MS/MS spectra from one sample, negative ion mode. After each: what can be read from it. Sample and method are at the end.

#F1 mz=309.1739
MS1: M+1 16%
Mz 91.974 Int 2,
Mz 96.961 Int 7 HO4S-,
Mz 241.185 Int 1,
Mz 309.175 Int 100 C14H29O5S- precursor
-> Likely formula C14H30O5S ([M-H]-, ion C14H29O5S-). This scan alone may not settle the call. RT = 2.3 min CE 27.5.
Structure candidates for C14H30O5S [M-H]-, most likely first: C12-ae1s (tentative), CCCCCCCCCCCCOCCOS(=O)(=O)O (0.08); O=S(=O)(O)OCCCCCCCCCCCCCCO (in silico) (0.08); 2-hydroxytetradecyl hydrogen sulfate, CCCCCCCCCCCCC(O)COS(=O)(=O)O (0.07); other (0.77)

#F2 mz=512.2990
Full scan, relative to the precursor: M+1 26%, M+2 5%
Mz 224.070 Int 8 C7H15NO5P-,
Mz 227.202 Int 100 C14H27O2-,
Mz 452.279 Int 26 C21H43NO7P- loss of C2H4O2
-> A weak lead: LPC 14:0, C22H46NO7P, [M+HCOO]-. RT = 2.3 min CE 27.5.

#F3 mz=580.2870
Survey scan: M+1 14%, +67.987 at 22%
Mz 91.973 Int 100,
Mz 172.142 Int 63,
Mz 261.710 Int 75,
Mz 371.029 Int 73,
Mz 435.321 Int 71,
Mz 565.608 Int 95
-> Best ion formula, uncertain: C24H48NNaO11P-. This ion alone may not settle the call. Much of the strong signal is not assigned to this ion. RT = 2.3 min CE 27.5.

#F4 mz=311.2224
Mz 91.976 Int 7,
Mz 183.012 Int 12,
Mz 249.222 Int 40 C17H29O- loss of CH2O3,
Mz 267.233 Int 5 C17H31O2- loss of CO2,
Mz 288.877 Int 4,
Mz 293.213 Int 29 C18H29O3- loss of H2O,
Mz 311.222 Int 100 C18H31O4- precursor
-> Probably FA 18:2;O2, C18H32O4, as [M-H]-. The spectrum may be mixed. RT = 2.3 min CE 27.5.

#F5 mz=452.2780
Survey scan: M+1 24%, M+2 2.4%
Mz 224.070 Int 9 C7H15NO5P-,
Mz 227.203 Int 100 C14H27O2-,
Mz 452.279 Int 6 C21H43NO7P- precursor
-> Likely formula C21H44NO7P ([M-H]-, ion C21H43NO7P-). RT = 2.3 min CE 27.5.
Structure candidates for C21H44NO7P [M-H]-, most likely first: CCCCCCCCCCCCCC(=O)OCC(O)COP(=O)(O)OCCN(C)C (0.30); other (0.70)

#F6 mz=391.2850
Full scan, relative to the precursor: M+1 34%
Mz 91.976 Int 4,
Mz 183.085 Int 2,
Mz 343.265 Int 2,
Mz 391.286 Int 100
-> Likely formula C24H40O4 ([M-H]-, ion C24H39O4-). RT = 2.4 min CE 27.5.

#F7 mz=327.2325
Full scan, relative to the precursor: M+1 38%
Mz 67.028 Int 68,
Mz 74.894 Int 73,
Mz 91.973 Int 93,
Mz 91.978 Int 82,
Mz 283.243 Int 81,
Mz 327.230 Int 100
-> Best ion formula, uncertain: C22H31O2-. RT = 2.4 min CE 27.5.

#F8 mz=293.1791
Mz 57.010 Int 1,
Mz 91.974 Int 1,
Mz 96.961 Int 11 HO4S-,
Mz 173.853 Int 1,
Mz 193.161 Int 1 C13H21O-,
Mz 203.236 Int 1,
Mz 220.150 Int 1,
Mz 221.155 Int 2 C14H21O2- loss of H8O2S,
Mz 223.974 Int 1,
Mz 224.001 Int 1,
Mz 236.106 Int 2,
Mz 284.251 Int 1,
Mz 291.096 Int 1,
Mz 293.180 Int 100 C14H29O4S- precursor
-> Likely formula C14H30O4S ([M-H]-, ion C14H29O4S-). RT = 2.5 min CE 27.5.
Structure candidates for C14H30O4S [M-H]-, most likely first: Myristyl sulfate, CCCCCCCCCCCCCCOS(=O)(=O)O (0.13); sodium-tetradecyl-sulfate, CCCCC(CC)CCC(CC(C)C)OS(=O)(=O)O (0.13); other (0.74)

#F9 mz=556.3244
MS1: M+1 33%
Mz 91.973 Int 5,
Mz 91.978 Int 4,
Mz 117.987 Int 2,
Mz 139.006 Int 2,
Mz 224.070 Int 9,
Mz 271.228 Int 100 C16H31O3-,
Mz 279.233 Int 8 C18H31O2-,
Mz 322.755 Int 3,
Mz 496.304 Int 7 C23H47NO8P- loss of C2H4O2,
Mz 515.779 Int 2
-> A weak lead: LPC 16:0;O, C24H50NO8P, [M+HCOO]-. RT = 2.5 min CE 27.5.

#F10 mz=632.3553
Mz 89.025 Int 100 C3H5O3-,
Mz 91.974 Int 2,
Mz 112.987 Int 6 C4HO4-,
Mz 224.070 Int 3,
Mz 303.233 Int 18 C20H31O2-,
Mz 528.307 Int 4
-> Best ion formula, uncertain: C31H55NO10P-. This ion alone may not settle the call. The spectrum may be mixed. RT = 2.6 min CE 27.5.

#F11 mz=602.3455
Mz 59.014 Int 12 C2H3O2-,
Mz 66.953 Int 3,
Mz 75.932 Int 3,
Mz 82.955 Int 6,
Mz 91.976 Int 29,
Mz 133.825 Int 4,
Mz 193.777 Int 3,
Mz 194.080 Int 4,
Mz 208.091 Int 3,
Mz 224.070 Int 9 C7H15NO5P-,
Mz 259.244 Int 7 C19H31-,
Mz 303.233 Int 100 C20H31O2-,
Mz 528.310 Int 23 C27H47NO7P- loss of C3H6O2
-> Probably LPC 20:4, C28H50NO7P, as [M+CH3COO]-. RT = 2.6 min CE 27.5.

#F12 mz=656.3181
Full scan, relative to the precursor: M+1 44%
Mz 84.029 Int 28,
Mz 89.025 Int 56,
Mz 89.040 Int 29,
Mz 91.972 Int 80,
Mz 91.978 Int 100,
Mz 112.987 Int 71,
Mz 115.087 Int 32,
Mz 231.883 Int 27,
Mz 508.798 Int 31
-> Composition C30H52NNaO11P-; not identified further. This ion alone may not settle the call. RT = 2.6 min CE 27.5.

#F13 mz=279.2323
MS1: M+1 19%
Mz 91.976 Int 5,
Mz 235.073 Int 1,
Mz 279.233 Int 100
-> Composition C18H31O2-; not identified further. Possibly formed in the source. RT = 2.6 min CE 27.5.

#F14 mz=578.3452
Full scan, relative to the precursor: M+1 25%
Mz 59.014 Int 5 C2H3O2-,
Mz 91.975 Int 3,
Mz 224.070 Int 10 C7H15NO5P-,
Mz 242.081 Int 3,
Mz 279.233 Int 100 C18H31O2-,
Mz 303.233 Int 6 C20H31O2-,
Mz 504.310 Int 22 C25H47NO7P- loss of C3H6O2
-> Probably LPC 18:2, C26H50NO7P, as [M+CH3COO]-. RT = 2.6 min CE 27.5.

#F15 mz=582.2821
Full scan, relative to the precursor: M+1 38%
Mz 59.014 Int 7 C2H3O2-,
Mz 61.988 Int 24,
Mz 91.973 Int 12,
Mz 91.978 Int 13,
Mz 94.101 Int 7,
Mz 110.860 Int 6,
Mz 152.998 Int 33 C3H6O5P-,
Mz 222.018 Int 22 C6H9NO6P-,
Mz 254.044 Int 15 C7H13NO7P-,
Mz 272.055 Int 7 C7H15NO8P-,
Mz 283.243 Int 63 C21H31-,
Mz 297.243 Int 10 C18H33O3-,
Mz 327.233 Int 100,
Mz 404.977 Int 7,
Mz 582.283 Int 10 C29H45NO9P- precursor
-> Best ion formula, uncertain: C29H45NO9P-. RT = 2.6 min CE 27.5.

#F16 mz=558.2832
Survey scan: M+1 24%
Mz 91.975 Int 3,
Mz 152.997 Int 9 C3H6O5P-,
Mz 222.018 Int 4,
Mz 254.044 Int 6 C7H13NO7P-,
Mz 259.243 Int 9 C19H31-,
Mz 303.233 Int 100 C20H31O2-,
Mz 526.255 Int 3,
Mz 558.282 Int 8 C27H45NO9P- precursor
-> Likely formula C27H46NO9P ([M-H]-, ion C27H45NO9P-). Likely class: Glycerophospholipids. RT = 2.7 min CE 27.5.
Structure candidates for C27H46NO9P [M-H]-, most likely first: CCCCCC=CCC=CCC=CCC=CCCCC(=O)OCC(O)COP(=O)(O)OCC(N)C(=O)OC (in silico) (0.08); CCCCCC=CCC=CCC=CCC=CCCCC(=O)OC(CO)COP(=O)(O)OCC(N)C(=O)OC (in silico) (0.07); other (0.85)

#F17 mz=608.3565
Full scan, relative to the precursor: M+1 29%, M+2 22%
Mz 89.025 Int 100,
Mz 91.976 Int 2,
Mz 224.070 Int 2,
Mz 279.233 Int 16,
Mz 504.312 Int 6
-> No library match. Tentative formulas, best first: C29H55NO10P- (score 0.62, explains 100%); C36H50NO7- (score 0.09, explains 100%). The first would be C29H56NO10P as [M-H]-. Assuming C29H55NO10P-: peaks explained: 504.312 C25H47NO7P-, 279.233 C18H31O2-, 89.025 C3H5O3-. RT = 2.7 min CE 27.5.

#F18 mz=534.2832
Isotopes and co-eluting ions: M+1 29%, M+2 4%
Mz 152.997 Int 6 C3H6O5P-,
Mz 222.018 Int 3,
Mz 254.044 Int 3,
Mz 279.233 Int 100 C18H31O2-,
Mz 502.259 Int 2,
Mz 534.284 Int 7 C25H45NO9P- precursor
-> Likely formula C25H46NO9P ([M-H]-, ion C25H45NO9P-). Likely class: Glycerophospholipids. RT = 2.8 min CE 27.5.
Structure candidates for C25H46NO9P [M-H]-, most likely first: CCCCCC=CCC=CCCCCCCCC(=O)OCC(O)COP(=O)(O)OCC(N)C(=O)OC (in silico) (0.14); CCCCCC=CCC=CCCCCCCCC(=O)OC(CO)COP(=O)(O)OCC(N)C(=O)OC (in silico) (0.04); other (0.82)

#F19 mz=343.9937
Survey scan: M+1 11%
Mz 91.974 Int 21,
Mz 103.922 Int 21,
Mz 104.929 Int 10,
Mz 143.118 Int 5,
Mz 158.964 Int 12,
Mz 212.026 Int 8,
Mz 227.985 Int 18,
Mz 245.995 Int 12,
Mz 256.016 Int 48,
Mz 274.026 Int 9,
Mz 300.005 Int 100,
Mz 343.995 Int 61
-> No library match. No formula scored well. Mass differences fit CO2 to 300.005. RT = 2.8 min CE 27.5.

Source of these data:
MS platform: Thermo Q Exactive Orbitrap
Run type: pooled QC
Sample: chromatography: Reversed phase; Thermo Acclaim C30 (150 x 2.1mm,3um); material: Blood (plasma)
Study: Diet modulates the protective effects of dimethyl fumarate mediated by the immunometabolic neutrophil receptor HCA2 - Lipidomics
